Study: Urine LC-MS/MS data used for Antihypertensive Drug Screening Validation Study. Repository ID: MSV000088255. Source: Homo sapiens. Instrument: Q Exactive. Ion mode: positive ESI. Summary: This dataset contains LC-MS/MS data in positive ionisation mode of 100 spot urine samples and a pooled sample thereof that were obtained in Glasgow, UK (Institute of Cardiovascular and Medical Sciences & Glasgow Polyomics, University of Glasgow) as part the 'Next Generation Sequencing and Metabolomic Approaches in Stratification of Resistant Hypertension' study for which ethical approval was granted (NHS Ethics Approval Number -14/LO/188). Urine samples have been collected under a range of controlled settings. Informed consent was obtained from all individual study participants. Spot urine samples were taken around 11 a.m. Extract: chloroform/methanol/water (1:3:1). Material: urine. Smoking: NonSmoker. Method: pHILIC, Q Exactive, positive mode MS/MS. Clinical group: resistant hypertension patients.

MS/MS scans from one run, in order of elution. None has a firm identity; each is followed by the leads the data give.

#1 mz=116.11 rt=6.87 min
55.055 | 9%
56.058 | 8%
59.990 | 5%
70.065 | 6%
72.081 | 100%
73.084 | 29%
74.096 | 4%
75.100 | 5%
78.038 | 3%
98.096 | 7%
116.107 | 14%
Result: No confident formula. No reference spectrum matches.

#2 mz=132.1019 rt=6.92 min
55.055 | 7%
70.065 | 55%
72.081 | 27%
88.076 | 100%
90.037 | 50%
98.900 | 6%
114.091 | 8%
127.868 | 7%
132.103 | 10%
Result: Low-mass fragments fit 114.091 C6H12NO+, 88.076 C4H10NO+, 72.081 C4H10N+, 70.065 C4H8N+, 55.055 C4H7+. No confident formula. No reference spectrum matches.

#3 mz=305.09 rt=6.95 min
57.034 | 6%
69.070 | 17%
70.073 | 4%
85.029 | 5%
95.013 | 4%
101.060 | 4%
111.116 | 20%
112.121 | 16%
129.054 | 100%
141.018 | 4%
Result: Low-mass fragments fit 111.116 C8H15+, 69.070 C5H9+, 57.034 C3H5O+. No confident formula. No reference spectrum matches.

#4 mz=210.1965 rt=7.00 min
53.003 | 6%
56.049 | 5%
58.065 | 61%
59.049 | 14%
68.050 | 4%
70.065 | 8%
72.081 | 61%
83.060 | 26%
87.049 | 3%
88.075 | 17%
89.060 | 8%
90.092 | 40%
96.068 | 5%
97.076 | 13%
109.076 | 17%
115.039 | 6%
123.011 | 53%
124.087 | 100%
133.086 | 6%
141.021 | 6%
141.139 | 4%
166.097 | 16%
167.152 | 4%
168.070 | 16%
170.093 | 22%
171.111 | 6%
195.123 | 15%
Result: Low-mass fragments fit 124.087 C6H10N3+, 109.076 C6H9N2+, 97.076 C5H9N2+, 83.060 C4H7N2+, 72.081 C4H10N+, 70.065 C4H8N+, 58.065 C3H8N+, 56.049 C3H6N+. No confident formula. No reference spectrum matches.

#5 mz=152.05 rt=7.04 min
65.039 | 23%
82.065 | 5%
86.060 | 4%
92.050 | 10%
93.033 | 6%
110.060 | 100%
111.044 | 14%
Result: No confident formula. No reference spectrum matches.

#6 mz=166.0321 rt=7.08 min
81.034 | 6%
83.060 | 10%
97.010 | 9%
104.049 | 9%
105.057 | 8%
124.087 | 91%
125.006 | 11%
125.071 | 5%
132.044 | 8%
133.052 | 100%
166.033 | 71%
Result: Low-mass fragments fit 104.049 C7H6N+, 81.034 C5H5O+. No confident formula. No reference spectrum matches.

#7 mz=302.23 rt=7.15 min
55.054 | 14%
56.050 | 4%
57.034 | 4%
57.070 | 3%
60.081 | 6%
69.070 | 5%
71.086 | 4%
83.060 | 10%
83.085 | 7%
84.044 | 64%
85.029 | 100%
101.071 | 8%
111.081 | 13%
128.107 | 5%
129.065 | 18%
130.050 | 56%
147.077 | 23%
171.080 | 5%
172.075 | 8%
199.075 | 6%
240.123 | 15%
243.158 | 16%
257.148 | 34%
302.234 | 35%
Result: Low-mass fragments fit 101.071 C4H9N2O+, 85.029 C4H5O2+, 84.044 C4H6NO+, 83.085 C6H11+, 83.060 C4H7N2+, 69.070 C5H9+, 60.081 C3H10N+, 55.054 C4H7+. No confident formula. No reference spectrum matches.

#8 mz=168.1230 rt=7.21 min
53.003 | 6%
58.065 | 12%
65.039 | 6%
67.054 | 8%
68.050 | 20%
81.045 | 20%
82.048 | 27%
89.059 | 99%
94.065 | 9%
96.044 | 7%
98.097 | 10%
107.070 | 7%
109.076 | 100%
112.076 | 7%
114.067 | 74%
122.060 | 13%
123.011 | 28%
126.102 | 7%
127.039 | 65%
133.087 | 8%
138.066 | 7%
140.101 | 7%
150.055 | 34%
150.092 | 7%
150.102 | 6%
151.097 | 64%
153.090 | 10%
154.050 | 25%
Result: Low-mass fragments fit 126.102 C6H12N3+, 109.076 C6H9N2+, 107.070 C4H11O3+, 81.045 C4H5N2+. No confident formula. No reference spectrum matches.

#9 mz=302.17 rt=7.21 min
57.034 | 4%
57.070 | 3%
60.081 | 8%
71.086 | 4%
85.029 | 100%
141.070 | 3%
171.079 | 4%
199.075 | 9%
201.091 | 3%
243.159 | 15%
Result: Low-mass fragments fit 85.029 C4H5O2+, 60.081 C3H10N+. No confident formula. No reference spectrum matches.

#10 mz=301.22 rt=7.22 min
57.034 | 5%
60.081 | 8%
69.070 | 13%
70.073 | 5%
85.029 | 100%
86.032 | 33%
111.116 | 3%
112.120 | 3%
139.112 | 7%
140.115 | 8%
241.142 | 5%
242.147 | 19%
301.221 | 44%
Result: Best ion formula, uncertain: C16H30NO4+. The selected precursor is its M+1 isotope peak.

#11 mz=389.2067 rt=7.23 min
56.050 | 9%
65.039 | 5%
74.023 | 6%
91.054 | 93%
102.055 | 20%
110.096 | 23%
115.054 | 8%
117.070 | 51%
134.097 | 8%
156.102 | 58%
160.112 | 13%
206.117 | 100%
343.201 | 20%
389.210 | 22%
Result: Low-mass fragments fit 160.112 C11H14N+, 156.102 C8H14NO2+, 134.097 C9H12N+, 117.070 C9H9+, 115.054 C9H7+, 110.096 C7H12N+, 102.055 C4H8NO2+, 91.054 C7H7+, 74.023 C2H4NO2+, 56.050 C3H6N+. No confident formula. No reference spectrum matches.

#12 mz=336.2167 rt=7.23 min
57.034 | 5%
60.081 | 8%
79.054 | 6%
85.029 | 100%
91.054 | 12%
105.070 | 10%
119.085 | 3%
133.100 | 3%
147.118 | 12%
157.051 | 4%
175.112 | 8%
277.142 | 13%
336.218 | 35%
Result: Low-mass fragments fit 105.070 C8H9+, 91.054 C7H7+, 85.029 C4H5O2+, 79.054 C6H7+, 60.081 C3H10N+. No confident formula. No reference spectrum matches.

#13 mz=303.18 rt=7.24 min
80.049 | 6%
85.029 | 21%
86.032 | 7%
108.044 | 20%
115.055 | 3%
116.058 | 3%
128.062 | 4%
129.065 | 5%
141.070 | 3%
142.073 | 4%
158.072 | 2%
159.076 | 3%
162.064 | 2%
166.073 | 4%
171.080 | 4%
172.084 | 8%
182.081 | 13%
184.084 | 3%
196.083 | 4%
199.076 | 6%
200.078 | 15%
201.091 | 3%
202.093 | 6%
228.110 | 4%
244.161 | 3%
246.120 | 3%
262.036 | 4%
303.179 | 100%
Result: Low-mass fragments fit 141.070 C11H9+, 115.055 C9H7+, 108.044 C6H6NO+, 85.029 C4H5O2+, 80.049 C5H6N+. No confident formula. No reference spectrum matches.

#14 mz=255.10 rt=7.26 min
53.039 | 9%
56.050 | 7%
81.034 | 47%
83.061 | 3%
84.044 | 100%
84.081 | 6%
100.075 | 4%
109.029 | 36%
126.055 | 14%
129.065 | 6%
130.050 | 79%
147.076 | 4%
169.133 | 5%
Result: Low-mass fragments fit 109.029 C6H5O2+, 84.081 C5H10N+, 84.044 C4H6NO+, 81.034 C5H5O+, 56.050 C3H6N+, 53.039 C4H5+. No confident formula. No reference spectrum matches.

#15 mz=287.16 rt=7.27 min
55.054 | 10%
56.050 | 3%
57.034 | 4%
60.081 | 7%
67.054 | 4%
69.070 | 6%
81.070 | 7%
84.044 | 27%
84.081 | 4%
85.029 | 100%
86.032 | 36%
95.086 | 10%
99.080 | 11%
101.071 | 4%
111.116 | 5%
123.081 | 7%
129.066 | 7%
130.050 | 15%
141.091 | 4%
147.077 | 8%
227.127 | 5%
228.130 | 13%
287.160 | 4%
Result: Low-mass fragments fit 147.077 C5H11N2O3+, 130.050 C5H8NO3+, 129.066 C5H9N2O2+, 123.081 C8H11O+, 111.116 C8H15+, 99.080 C6H11O+, 95.086 C7H11+, 85.029 C4H5O2+, 84.044 C4H6NO+, 81.070 C6H9+, 69.070 C5H9+, 60.081 C3H10N+, 55.054 C4H7+. No confident formula. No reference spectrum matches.
